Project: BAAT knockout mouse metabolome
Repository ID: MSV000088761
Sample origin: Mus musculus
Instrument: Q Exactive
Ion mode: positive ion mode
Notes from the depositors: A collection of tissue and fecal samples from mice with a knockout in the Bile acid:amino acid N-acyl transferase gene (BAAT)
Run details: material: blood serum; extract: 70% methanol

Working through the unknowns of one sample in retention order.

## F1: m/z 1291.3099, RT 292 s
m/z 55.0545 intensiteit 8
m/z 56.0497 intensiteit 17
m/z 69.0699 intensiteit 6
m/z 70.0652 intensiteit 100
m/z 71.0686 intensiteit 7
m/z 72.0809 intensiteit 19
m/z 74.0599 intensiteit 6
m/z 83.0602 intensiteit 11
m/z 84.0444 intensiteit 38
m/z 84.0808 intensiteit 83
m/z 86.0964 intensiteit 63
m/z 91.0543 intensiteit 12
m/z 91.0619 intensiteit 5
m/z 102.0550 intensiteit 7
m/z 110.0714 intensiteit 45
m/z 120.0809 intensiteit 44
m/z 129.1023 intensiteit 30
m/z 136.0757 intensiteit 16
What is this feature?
Fragments with one fitting formula: 136.0757 C8H10NO+, 129.1023 C6H13N2O+, 120.0809 C8H10N+, 110.0714 C5H8N3+, 102.0550 C4H8NO2+, 91.0543 C7H7+, 86.0964 C5H12N+, 84.0808 C5H10N+, 84.0444 C4H6NO+, 83.0602 C4H7N2+, 74.0599 C3H8NO+, 72.0809 C4H10N+, 70.0652 C4H8N+, 69.0699 C5H9+, 56.0497 C3H6N+, 55.0545 C4H7+.

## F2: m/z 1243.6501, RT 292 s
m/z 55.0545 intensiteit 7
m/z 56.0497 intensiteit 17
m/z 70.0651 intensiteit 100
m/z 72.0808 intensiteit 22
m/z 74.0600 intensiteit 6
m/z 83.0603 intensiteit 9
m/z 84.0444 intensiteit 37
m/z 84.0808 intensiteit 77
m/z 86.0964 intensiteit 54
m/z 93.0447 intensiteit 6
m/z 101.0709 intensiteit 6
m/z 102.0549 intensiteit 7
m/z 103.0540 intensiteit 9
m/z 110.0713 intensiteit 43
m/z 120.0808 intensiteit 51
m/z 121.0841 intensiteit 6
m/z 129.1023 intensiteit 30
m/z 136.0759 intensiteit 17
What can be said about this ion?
Fragments with one fitting formula: 136.0759 C8H10NO+, 129.1023 C6H13N2O+, 120.0808 C8H10N+, 110.0713 C5H8N3+, 103.0540 C8H7+, 102.0549 C4H8NO2+, 101.0709 C4H9N2O+, 93.0447 C5H5N2+, 86.0964 C5H12N+, 84.0808 C5H10N+, 84.0444 C4H6NO+, 83.0603 C4H7N2+, 74.0600 C3H8NO+, 72.0808 C4H10N+, 70.0651 C4H8N+, 56.0497 C3H6N+, 55.0545 C4H7+.

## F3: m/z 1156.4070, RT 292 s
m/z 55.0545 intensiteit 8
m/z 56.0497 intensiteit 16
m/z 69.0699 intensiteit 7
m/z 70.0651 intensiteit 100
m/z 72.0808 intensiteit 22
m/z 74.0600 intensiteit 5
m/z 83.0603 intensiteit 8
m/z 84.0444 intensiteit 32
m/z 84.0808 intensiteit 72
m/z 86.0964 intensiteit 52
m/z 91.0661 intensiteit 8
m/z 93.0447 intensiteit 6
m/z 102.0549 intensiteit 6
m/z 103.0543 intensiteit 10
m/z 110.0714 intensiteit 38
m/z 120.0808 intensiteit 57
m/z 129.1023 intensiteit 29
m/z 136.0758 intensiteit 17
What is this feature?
Fragments with one fitting formula: 136.0758 C8H10NO+, 129.1023 C6H13N2O+, 120.0808 C8H10N+, 110.0714 C5H8N3+, 103.0543 C8H7+, 102.0549 C4H8NO2+, 93.0447 C5H5N2+, 86.0964 C5H12N+, 84.0808 C5H10N+, 84.0444 C4H6NO+, 83.0603 C4H7N2+, 74.0600 C3H8NO+, 72.0808 C4H10N+, 70.0651 C4H8N+, 69.0699 C5H9+, 56.0497 C3H6N+, 55.0545 C4H7+.

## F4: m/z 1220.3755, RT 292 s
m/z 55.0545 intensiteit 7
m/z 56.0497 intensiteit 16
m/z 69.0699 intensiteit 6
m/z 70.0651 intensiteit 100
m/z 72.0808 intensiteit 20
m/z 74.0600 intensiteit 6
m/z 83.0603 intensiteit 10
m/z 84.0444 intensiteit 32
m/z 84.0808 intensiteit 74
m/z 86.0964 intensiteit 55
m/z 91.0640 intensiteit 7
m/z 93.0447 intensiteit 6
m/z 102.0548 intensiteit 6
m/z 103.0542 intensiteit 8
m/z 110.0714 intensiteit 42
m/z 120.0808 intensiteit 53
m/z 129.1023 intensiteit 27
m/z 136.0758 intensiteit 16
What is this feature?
Fragments with one fitting formula: 136.0758 C8H10NO+, 129.1023 C6H13N2O+, 120.0808 C8H10N+, 110.0714 C5H8N3+, 103.0542 C8H7+, 102.0548 C4H8NO2+, 93.0447 C5H5N2+, 86.0964 C5H12N+, 84.0808 C5H10N+, 84.0444 C4H6NO+, 83.0603 C4H7N2+, 74.0600 C3H8NO+, 72.0808 C4H10N+, 70.0651 C4H8N+, 69.0699 C5H9+, 56.0497 C3H6N+, 55.0545 C4H7+.

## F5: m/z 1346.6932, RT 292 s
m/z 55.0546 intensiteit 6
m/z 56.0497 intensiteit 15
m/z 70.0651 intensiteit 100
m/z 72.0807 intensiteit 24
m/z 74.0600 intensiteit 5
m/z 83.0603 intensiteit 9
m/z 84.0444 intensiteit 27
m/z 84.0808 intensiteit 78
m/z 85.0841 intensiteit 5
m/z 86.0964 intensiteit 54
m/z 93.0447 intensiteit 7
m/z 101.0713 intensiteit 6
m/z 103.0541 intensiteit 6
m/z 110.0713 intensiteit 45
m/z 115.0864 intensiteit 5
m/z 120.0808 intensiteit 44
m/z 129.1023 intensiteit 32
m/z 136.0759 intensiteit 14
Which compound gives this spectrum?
Tentative composition C60H96N15O20+. Another ion of the same compound would help confirm this. Confidence 0.65.
Annotated peaks: 55.0546 C4H7+; 56.0497 C3H6N+; 70.0651 C4H8N+; 72.0807 C4H10N+; 74.0600 C3H8NO+; 83.0603 C4H7N2+; 84.0444 C4H6NO+; 84.0808 C5H10N+; 86.0964 C5H12N+; 93.0447 C5H5N2+; 101.0713 C4H9N2O+; 103.0541 C8H7+; 110.0713 C5H8N3+; 115.0864 C5H11N2O+; 120.0808 C8H10N+; 129.1023 C6H13N2O+; 136.0759 C8H10NO+

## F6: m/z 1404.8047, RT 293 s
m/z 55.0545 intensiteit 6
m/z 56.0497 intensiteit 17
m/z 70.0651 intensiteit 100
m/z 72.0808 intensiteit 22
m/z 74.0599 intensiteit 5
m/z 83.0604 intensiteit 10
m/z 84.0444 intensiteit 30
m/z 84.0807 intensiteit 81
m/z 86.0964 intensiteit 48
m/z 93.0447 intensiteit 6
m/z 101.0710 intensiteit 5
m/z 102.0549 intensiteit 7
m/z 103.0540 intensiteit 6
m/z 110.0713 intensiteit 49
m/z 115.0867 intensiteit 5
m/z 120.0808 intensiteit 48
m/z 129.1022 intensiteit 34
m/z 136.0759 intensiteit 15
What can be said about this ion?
Fragments with one fitting formula: 136.0759 C8H10NO+, 129.1022 C6H13N2O+, 120.0808 C8H10N+, 110.0713 C5H8N3+, 103.0540 C8H7+, 102.0549 C4H8NO2+, 101.0710 C4H9N2O+, 93.0447 C5H5N2+, 86.0964 C5H12N+, 84.0807 C5H10N+, 84.0444 C4H6NO+, 83.0604 C4H7N2+, 74.0599 C3H8NO+, 72.0808 C4H10N+, 70.0651 C4H8N+, 56.0497 C3H6N+, 55.0545 C4H7+.

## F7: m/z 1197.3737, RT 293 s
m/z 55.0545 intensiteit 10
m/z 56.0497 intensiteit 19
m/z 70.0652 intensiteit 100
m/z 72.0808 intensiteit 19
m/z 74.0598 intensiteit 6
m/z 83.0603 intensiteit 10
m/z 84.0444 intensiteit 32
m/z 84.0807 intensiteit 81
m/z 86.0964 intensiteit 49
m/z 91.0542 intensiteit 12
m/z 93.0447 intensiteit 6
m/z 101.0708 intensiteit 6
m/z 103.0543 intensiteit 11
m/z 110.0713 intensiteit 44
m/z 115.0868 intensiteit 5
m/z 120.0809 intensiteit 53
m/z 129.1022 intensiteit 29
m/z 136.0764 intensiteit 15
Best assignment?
Fragments with one fitting formula: 129.1022 C6H13N2O+, 120.0809 C8H10N+, 110.0713 C5H8N3+, 103.0543 C8H7+, 101.0708 C4H9N2O+, 93.0447 C5H5N2+, 91.0542 C7H7+, 86.0964 C5H12N+, 84.0807 C5H10N+, 84.0444 C4H6NO+, 83.0603 C4H7N2+, 74.0598 C3H8NO+, 72.0808 C4H10N+, 70.0652 C4H8N+, 56.0497 C3H6N+, 55.0545 C4H7+.

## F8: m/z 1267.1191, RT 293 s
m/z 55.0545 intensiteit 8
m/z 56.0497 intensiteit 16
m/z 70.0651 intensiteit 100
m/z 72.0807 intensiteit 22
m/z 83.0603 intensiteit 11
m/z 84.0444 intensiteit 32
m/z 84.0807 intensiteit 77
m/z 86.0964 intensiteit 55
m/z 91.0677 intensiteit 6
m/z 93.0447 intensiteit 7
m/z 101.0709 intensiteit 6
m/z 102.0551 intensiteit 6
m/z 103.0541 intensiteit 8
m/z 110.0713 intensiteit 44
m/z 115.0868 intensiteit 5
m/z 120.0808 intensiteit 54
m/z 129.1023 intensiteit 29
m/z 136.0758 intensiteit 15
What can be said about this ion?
Fragments with one fitting formula: 136.0758 C8H10NO+, 129.1023 C6H13N2O+, 120.0808 C8H10N+, 115.0868 C5H11N2O+, 110.0713 C5H8N3+, 103.0541 C8H7+, 102.0551 C4H8NO2+, 101.0709 C4H9N2O+, 93.0447 C5H5N2+, 86.0964 C5H12N+, 84.0807 C5H10N+, 84.0444 C4H6NO+, 83.0603 C4H7N2+, 72.0807 C4H10N+, 70.0651 C4H8N+, 56.0497 C3H6N+, 55.0545 C4H7+.

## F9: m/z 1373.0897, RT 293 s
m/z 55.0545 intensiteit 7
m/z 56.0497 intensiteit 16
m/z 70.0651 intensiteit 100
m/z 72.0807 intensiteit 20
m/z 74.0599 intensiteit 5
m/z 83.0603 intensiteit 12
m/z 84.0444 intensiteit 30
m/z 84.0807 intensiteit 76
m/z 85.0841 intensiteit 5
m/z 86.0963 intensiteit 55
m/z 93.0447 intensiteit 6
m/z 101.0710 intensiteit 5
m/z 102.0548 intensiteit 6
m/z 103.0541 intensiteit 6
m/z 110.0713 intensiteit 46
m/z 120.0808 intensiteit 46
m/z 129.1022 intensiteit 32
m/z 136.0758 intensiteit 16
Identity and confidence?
Fragments with one fitting formula: 136.0758 C8H10NO+, 129.1022 C6H13N2O+, 120.0808 C8H10N+, 110.0713 C5H8N3+, 103.0541 C8H7+, 102.0548 C4H8NO2+, 101.0710 C4H9N2O+, 93.0447 C5H5N2+, 86.0963 C5H12N+, 84.0807 C5H10N+, 84.0444 C4H6NO+, 83.0603 C4H7N2+, 74.0599 C3H8NO+, 72.0807 C4H10N+, 70.0651 C4H8N+, 56.0497 C3H6N+, 55.0545 C4H7+.

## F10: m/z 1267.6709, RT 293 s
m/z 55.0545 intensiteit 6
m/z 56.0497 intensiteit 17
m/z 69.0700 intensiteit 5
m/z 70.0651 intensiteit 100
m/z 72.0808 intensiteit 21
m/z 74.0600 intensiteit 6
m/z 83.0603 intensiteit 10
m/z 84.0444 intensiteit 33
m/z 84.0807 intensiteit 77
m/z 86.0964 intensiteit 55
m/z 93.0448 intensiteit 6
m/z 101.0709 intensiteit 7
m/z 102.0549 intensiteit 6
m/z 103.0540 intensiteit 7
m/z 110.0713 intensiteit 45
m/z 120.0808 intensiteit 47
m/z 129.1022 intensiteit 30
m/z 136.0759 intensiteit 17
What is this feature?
Fragments with one fitting formula: 136.0759 C8H10NO+, 129.1022 C6H13N2O+, 120.0808 C8H10N+, 110.0713 C5H8N3+, 103.0540 C8H7+, 102.0549 C4H8NO2+, 101.0709 C4H9N2O+, 93.0448 C5H5N2+, 86.0964 C5H12N+, 84.0807 C5H10N+, 84.0444 C4H6NO+, 83.0603 C4H7N2+, 74.0600 C3H8NO+, 72.0808 C4H10N+, 70.0651 C4H8N+, 69.0700 C5H9+, 56.0497 C3H6N+, 55.0545 C4H7+.

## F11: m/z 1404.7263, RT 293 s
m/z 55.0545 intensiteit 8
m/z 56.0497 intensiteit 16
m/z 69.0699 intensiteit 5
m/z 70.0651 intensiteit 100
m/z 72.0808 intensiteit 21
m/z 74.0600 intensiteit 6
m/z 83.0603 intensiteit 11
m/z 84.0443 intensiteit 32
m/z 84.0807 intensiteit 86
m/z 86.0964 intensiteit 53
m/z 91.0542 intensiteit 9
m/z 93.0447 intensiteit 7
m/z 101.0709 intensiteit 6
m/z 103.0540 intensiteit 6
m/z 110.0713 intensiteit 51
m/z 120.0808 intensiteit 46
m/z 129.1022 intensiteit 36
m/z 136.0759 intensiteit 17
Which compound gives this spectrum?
Fragments with one fitting formula: 136.0759 C8H10NO+, 129.1022 C6H13N2O+, 120.0808 C8H10N+, 110.0713 C5H8N3+, 103.0540 C8H7+, 101.0709 C4H9N2O+, 93.0447 C5H5N2+, 91.0542 C7H7+, 86.0964 C5H12N+, 84.0807 C5H10N+, 84.0443 C4H6NO+, 83.0603 C4H7N2+, 74.0600 C3H8NO+, 72.0808 C4H10N+, 70.0651 C4H8N+, 69.0699 C5H9+, 56.0497 C3H6N+, 55.0545 C4H7+.

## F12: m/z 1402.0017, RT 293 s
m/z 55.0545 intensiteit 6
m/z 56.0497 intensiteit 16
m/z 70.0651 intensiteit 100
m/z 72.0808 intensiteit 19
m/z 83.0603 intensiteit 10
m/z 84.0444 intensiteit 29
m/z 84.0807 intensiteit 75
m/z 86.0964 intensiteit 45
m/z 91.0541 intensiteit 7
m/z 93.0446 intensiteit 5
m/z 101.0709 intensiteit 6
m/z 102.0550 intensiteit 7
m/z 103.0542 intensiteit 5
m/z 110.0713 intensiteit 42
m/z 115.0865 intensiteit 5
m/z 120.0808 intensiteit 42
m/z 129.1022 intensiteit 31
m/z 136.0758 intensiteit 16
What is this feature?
Fragments with one fitting formula: 136.0758 C8H10NO+, 129.1022 C6H13N2O+, 120.0808 C8H10N+, 115.0865 C5H11N2O+, 110.0713 C5H8N3+, 103.0542 C8H7+, 102.0550 C4H8NO2+, 101.0709 C4H9N2O+, 91.0541 C7H7+, 86.0964 C5H12N+, 84.0807 C5H10N+, 84.0444 C4H6NO+, 83.0603 C4H7N2+, 72.0808 C4H10N+, 70.0651 C4H8N+, 56.0497 C3H6N+, 55.0545 C4H7+.

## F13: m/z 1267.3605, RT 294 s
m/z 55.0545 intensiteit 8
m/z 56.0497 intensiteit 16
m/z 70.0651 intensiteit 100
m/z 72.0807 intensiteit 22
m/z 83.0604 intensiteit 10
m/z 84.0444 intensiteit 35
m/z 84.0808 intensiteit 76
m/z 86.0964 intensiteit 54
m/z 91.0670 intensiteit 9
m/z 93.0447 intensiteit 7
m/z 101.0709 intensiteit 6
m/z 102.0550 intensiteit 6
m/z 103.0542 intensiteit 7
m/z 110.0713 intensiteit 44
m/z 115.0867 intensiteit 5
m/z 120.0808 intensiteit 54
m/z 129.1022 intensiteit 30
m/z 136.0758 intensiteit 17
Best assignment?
Fragments with one fitting formula: 136.0758 C8H10NO+, 129.1022 C6H13N2O+, 120.0808 C8H10N+, 115.0867 C5H11N2O+, 110.0713 C5H8N3+, 103.0542 C8H7+, 102.0550 C4H8NO2+, 101.0709 C4H9N2O+, 93.0447 C5H5N2+, 86.0964 C5H12N+, 84.0808 C5H10N+, 84.0444 C4H6NO+, 83.0604 C4H7N2+, 72.0807 C4H10N+, 70.0651 C4H8N+, 56.0497 C3H6N+, 55.0545 C4H7+.

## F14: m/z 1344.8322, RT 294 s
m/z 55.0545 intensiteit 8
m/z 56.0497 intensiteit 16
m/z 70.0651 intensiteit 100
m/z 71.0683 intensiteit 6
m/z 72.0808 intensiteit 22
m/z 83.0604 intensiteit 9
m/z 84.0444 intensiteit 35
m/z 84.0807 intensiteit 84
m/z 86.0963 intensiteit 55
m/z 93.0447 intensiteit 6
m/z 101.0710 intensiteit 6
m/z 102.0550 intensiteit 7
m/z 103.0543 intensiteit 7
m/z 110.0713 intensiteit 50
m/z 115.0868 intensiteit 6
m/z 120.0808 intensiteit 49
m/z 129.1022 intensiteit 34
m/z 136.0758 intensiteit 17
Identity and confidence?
Fragments with one fitting formula: 136.0758 C8H10NO+, 129.1022 C6H13N2O+, 120.0808 C8H10N+, 115.0868 C5H11N2O+, 110.0713 C5H8N3+, 103.0543 C8H7+, 102.0550 C4H8NO2+, 101.0710 C4H9N2O+, 93.0447 C5H5N2+, 86.0963 C5H12N+, 84.0807 C5H10N+, 84.0444 C4H6NO+, 83.0604 C4H7N2+, 72.0808 C4H10N+, 70.0651 C4H8N+, 56.0497 C3H6N+, 55.0545 C4H7+.

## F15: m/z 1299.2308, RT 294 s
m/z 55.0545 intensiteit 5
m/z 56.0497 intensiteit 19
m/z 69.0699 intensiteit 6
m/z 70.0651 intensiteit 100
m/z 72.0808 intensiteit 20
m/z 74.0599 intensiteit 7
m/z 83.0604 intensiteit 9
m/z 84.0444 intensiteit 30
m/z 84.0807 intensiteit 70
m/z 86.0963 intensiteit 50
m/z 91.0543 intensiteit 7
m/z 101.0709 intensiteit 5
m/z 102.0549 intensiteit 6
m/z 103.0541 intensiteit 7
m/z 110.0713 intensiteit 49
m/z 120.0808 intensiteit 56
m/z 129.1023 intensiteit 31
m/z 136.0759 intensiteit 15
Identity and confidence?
Fragments with one fitting formula: 136.0759 C8H10NO+, 129.1023 C6H13N2O+, 120.0808 C8H10N+, 110.0713 C5H8N3+, 103.0541 C8H7+, 102.0549 C4H8NO2+, 101.0709 C4H9N2O+, 91.0543 C7H7+, 86.0963 C5H12N+, 84.0807 C5H10N+, 84.0444 C4H6NO+, 83.0604 C4H7N2+, 74.0599 C3H8NO+, 72.0808 C4H10N+, 70.0651 C4H8N+, 69.0699 C5H9+, 56.0497 C3H6N+, 55.0545 C4H7+.

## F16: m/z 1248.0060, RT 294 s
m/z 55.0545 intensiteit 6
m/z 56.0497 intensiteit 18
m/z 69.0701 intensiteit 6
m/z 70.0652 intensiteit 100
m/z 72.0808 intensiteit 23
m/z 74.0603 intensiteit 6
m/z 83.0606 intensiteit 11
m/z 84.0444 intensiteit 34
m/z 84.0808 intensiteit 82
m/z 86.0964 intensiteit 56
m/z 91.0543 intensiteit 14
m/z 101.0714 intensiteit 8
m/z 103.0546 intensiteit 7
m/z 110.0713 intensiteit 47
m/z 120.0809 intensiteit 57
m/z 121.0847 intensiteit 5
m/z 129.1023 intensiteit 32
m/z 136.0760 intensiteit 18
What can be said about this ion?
Fragments with one fitting formula: 136.0760 C8H10NO+, 129.1023 C6H13N2O+, 120.0809 C8H10N+, 110.0713 C5H8N3+, 103.0546 C8H7+, 101.0714 C4H9N2O+, 91.0543 C7H7+, 86.0964 C5H12N+, 84.0808 C5H10N+, 84.0444 C4H6NO+, 83.0606 C4H7N2+, 74.0603 C3H8NO+, 72.0808 C4H10N+, 70.0652 C4H8N+, 69.0701 C5H9+, 56.0497 C3H6N+, 55.0545 C4H7+.

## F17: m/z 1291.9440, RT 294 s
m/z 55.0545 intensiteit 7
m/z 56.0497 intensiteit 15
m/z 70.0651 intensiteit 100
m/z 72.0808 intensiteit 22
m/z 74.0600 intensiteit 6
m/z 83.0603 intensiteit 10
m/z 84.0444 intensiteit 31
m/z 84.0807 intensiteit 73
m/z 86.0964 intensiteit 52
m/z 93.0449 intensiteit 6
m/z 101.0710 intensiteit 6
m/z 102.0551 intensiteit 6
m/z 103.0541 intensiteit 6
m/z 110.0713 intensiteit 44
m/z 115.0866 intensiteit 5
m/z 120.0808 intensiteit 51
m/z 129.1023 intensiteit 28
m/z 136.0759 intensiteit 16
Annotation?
Fragments with one fitting formula: 136.0759 C8H10NO+, 129.1023 C6H13N2O+, 120.0808 C8H10N+, 110.0713 C5H8N3+, 103.0541 C8H7+, 102.0551 C4H8NO2+, 101.0710 C4H9N2O+, 93.0449 C5H5N2+, 86.0964 C5H12N+, 84.0807 C5H10N+, 84.0444 C4H6NO+, 83.0603 C4H7N2+, 74.0600 C3H8NO+, 72.0808 C4H10N+, 70.0651 C4H8N+, 56.0497 C3H6N+, 55.0545 C4H7+.

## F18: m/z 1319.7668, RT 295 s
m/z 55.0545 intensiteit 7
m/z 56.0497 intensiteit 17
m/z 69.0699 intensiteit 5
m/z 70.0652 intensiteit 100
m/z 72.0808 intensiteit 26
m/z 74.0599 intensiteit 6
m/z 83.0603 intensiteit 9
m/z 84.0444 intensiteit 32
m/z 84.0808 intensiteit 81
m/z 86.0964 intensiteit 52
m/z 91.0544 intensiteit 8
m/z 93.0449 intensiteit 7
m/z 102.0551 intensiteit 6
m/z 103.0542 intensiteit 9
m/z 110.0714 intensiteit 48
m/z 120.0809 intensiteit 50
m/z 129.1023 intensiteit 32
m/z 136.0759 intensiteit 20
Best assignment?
Fragments with one fitting formula: 136.0759 C8H10NO+, 129.1023 C6H13N2O+, 120.0809 C8H10N+, 110.0714 C5H8N3+, 103.0542 C8H7+, 102.0551 C4H8NO2+, 93.0449 C5H5N2+, 91.0544 C7H7+, 86.0964 C5H12N+, 84.0808 C5H10N+, 84.0444 C4H6NO+, 83.0603 C4H7N2+, 74.0599 C3H8NO+, 72.0808 C4H10N+, 70.0652 C4H8N+, 69.0699 C5H9+, 56.0497 C3H6N+, 55.0545 C4H7+.

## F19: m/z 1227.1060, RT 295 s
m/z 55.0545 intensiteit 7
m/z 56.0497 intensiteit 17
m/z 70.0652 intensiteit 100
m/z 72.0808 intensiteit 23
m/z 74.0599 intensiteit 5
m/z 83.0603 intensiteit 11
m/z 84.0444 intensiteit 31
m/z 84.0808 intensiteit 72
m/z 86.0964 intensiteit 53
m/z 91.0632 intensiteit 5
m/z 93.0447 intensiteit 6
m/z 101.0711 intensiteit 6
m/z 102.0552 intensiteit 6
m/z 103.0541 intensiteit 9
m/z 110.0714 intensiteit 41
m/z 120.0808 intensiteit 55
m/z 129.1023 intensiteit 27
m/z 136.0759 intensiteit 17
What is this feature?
Fragments with one fitting formula: 136.0759 C8H10NO+, 129.1023 C6H13N2O+, 120.0808 C8H10N+, 110.0714 C5H8N3+, 103.0541 C8H7+, 102.0552 C4H8NO2+, 101.0711 C4H9N2O+, 93.0447 C5H5N2+, 86.0964 C5H12N+, 84.0808 C5H10N+, 84.0444 C4H6NO+, 83.0603 C4H7N2+, 74.0599 C3H8NO+, 72.0808 C4H10N+, 70.0652 C4H8N+, 56.0497 C3H6N+, 55.0545 C4H7+.

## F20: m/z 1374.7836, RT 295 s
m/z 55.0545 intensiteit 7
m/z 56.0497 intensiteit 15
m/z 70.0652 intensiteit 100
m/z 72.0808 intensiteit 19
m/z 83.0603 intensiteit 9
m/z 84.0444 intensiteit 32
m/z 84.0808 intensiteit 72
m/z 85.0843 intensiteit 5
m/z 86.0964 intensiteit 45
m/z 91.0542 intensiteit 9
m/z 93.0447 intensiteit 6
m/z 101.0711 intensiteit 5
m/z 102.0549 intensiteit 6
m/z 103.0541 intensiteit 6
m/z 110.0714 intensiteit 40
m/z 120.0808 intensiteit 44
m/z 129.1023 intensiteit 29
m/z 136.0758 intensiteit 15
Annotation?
C72H104N13O14+; most likely C36H50N6O7 as [2M+NH4]+. No structure assigned. Another ion of the same compound would help confirm this. Confidence 0.87.
Annotated peaks: 55.0545 C4H7+; 56.0497 C3H6N+; 70.0652 C4H8N+; 72.0808 C4H10N+; 83.0603 C4H7N2+; 84.0444 C4H6NO+; 84.0808 C5H10N+; 86.0964 C5H12N+; 91.0542 C7H7+; 93.0447 C5H5N2+; 101.0711 C4H9N2O+; 102.0549 C4H8NO2+; 103.0541 C8H7+; 110.0714 C5H8N3+; 120.0808 C8H10N+; 129.1023 C6H13N2O+; 136.0758 C8H10NO+

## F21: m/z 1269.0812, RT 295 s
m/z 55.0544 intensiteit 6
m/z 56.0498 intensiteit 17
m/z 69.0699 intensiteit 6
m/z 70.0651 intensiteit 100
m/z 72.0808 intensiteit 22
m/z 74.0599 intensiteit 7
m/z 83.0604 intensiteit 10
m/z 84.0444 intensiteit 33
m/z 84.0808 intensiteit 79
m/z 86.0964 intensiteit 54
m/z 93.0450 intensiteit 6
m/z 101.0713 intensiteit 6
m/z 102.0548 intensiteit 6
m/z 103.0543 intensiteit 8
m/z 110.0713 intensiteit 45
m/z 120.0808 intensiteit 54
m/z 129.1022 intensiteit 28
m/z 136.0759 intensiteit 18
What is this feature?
Fragments with one fitting formula: 136.0759 C8H10NO+, 129.1022 C6H13N2O+, 120.0808 C8H10N+, 110.0713 C5H8N3+, 103.0543 C8H7+, 102.0548 C4H8NO2+, 101.0713 C4H9N2O+, 93.0450 C5H5N2+, 86.0964 C5H12N+, 84.0808 C5H10N+, 84.0444 C4H6NO+, 83.0604 C4H7N2+, 74.0599 C3H8NO+, 72.0808 C4H10N+, 70.0651 C4H8N+, 69.0699 C5H9+, 56.0498 C3H6N+, 55.0544 C4H7+.

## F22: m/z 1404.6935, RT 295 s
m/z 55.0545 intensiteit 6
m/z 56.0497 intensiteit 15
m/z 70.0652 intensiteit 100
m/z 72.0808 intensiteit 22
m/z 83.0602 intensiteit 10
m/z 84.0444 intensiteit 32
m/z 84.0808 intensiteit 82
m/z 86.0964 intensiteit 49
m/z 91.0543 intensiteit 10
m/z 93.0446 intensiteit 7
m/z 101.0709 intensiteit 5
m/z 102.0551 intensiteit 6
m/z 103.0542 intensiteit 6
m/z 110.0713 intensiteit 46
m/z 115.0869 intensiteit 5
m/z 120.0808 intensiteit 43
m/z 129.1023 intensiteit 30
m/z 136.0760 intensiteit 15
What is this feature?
Fragments with one fitting formula: 136.0760 C8H10NO+, 129.1023 C6H13N2O+, 120.0808 C8H10N+, 115.0869 C5H11N2O+, 110.0713 C5H8N3+, 103.0542 C8H7+, 102.0551 C4H8NO2+, 93.0446 C5H5N2+, 91.0543 C7H7+, 86.0964 C5H12N+, 84.0808 C5H10N+, 84.0444 C4H6NO+, 83.0602 C4H7N2+, 72.0808 C4H10N+, 70.0652 C4H8N+, 56.0497 C3H6N+, 55.0545 C4H7+.

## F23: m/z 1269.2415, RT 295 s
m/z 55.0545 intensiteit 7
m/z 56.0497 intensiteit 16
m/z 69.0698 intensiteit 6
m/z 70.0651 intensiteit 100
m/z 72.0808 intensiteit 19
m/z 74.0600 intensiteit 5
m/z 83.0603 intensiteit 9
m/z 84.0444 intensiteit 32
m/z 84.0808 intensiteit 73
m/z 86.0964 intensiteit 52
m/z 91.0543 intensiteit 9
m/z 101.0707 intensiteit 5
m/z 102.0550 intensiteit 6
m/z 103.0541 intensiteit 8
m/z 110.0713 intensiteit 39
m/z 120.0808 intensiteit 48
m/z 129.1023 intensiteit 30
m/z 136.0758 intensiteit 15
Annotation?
Fragments with one fitting formula: 136.0758 C8H10NO+, 129.1023 C6H13N2O+, 120.0808 C8H10N+, 110.0713 C5H8N3+, 103.0541 C8H7+, 102.0550 C4H8NO2+, 101.0707 C4H9N2O+, 91.0543 C7H7+, 86.0964 C5H12N+, 84.0808 C5H10N+, 84.0444 C4H6NO+, 83.0603 C4H7N2+, 74.0600 C3H8NO+, 72.0808 C4H10N+, 70.0651 C4H8N+, 69.0698 C5H9+, 56.0497 C3H6N+, 55.0545 C4H7+.

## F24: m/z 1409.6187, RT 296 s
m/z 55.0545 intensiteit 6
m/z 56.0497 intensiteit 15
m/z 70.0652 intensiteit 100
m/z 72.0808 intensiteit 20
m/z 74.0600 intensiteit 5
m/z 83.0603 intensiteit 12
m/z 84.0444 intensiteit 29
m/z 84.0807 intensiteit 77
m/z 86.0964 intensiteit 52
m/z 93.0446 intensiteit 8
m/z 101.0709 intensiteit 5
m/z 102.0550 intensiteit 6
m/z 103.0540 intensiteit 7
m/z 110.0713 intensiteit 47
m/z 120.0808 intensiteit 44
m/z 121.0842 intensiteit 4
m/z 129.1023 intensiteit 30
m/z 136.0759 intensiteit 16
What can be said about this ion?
Fragments with one fitting formula: 136.0759 C8H10NO+, 129.1023 C6H13N2O+, 120.0808 C8H10N+, 110.0713 C5H8N3+, 103.0540 C8H7+, 102.0550 C4H8NO2+, 93.0446 C5H5N2+, 86.0964 C5H12N+, 84.0807 C5H10N+, 84.0444 C4H6NO+, 83.0603 C4H7N2+, 72.0808 C4H10N+, 70.0652 C4H8N+, 56.0497 C3H6N+, 55.0545 C4H7+.

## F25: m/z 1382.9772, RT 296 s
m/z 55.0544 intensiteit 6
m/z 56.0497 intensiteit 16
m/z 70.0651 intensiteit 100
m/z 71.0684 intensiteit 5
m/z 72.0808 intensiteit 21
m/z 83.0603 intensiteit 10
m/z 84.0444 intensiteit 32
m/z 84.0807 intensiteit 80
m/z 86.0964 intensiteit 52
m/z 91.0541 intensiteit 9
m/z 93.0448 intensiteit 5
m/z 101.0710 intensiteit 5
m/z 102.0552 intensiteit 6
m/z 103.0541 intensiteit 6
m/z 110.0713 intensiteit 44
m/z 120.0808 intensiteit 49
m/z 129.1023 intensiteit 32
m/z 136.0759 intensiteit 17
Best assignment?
Fragments with one fitting formula: 136.0759 C8H10NO+, 129.1023 C6H13N2O+, 120.0808 C8H10N+, 110.0713 C5H8N3+, 103.0541 C8H7+, 102.0552 C4H8NO2+, 93.0448 C5H5N2+, 91.0541 C7H7+, 86.0964 C5H12N+, 84.0807 C5H10N+, 84.0444 C4H6NO+, 83.0603 C4H7N2+, 72.0808 C4H10N+, 70.0651 C4H8N+, 56.0497 C3H6N+, 55.0544 C4H7+.
